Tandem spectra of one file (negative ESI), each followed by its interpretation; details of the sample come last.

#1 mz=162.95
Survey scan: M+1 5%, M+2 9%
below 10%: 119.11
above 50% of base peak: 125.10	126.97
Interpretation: Likely inorganic or metal-containing ion. This scan alone may not settle the call. Estimated probability 0.78. Retention time: 47.9 min. CE 35.

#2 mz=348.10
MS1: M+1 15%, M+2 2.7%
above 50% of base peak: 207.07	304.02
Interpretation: Best ion formula, uncertain: C16H18N3O4S-. This scan alone may not settle the call. Retention time: 47.9 min. CE 35.

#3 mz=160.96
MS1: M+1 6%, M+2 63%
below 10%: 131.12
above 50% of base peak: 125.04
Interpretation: Best ion formula, uncertain: C6H3Cl2O-. May be an in-source fragment. Retention time: 47.9 min. CE 35.

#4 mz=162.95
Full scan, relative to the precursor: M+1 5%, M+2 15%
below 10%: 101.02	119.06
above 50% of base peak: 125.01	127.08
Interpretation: Likely inorganic or metal-containing ion. This scan alone may not settle the call. Estimated probability 0.78. Retention time: 47.9 min. CE 35.

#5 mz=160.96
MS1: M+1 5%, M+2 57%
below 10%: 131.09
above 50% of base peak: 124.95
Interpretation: Best ion formula, uncertain: C6H3Cl2O-. May be an in-source fragment. Retention time: 47.9 min. CE 35.

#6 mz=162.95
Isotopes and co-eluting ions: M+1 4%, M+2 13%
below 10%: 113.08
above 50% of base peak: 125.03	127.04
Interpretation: Likely inorganic or metal-containing ion. This scan alone may not settle the call. Estimated probability 0.78. Retention time: 47.9 min. CE 35.

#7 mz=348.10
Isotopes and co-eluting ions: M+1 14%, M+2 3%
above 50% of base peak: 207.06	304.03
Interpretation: [M-H]- of C16H19N3O4S; a weak lead is Ampicillin, CC1(C)SC2C(NC(=O)C(N)c3ccccc3)C(=O)N2C1C(=O)O or something close to it. This scan alone may not settle the call. Estimated probability 0.68. Retention time: 47.9 min. CE 35.
Structure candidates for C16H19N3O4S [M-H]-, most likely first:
Ampicillin, CC1(C)SC2C(NC(=O)C(N)c3ccccc3)C(=O)N2C1C(=O)O 68%
Penicillin T, CC1(C)SC2C(NC(=O)Cc3ccc(N)cc3)C(=O)N2C1C(=O)O 3%
something else 29%

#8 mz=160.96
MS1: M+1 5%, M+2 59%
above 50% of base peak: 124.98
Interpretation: Best ion formula, uncertain: C6H3Cl2O-. May be an in-source fragment. Estimated probability 0.75. Retention time: 47.9 min. CE 35.

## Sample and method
Listed for the study as a whole: Jatropha curcas, blank sample
Acquired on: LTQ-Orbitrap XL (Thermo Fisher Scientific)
Sample metadata: tissue: fruit; isolate: KDRI2022_SE15_JC0004; organism: Jatropha curcas; dev stage: stage 4
Data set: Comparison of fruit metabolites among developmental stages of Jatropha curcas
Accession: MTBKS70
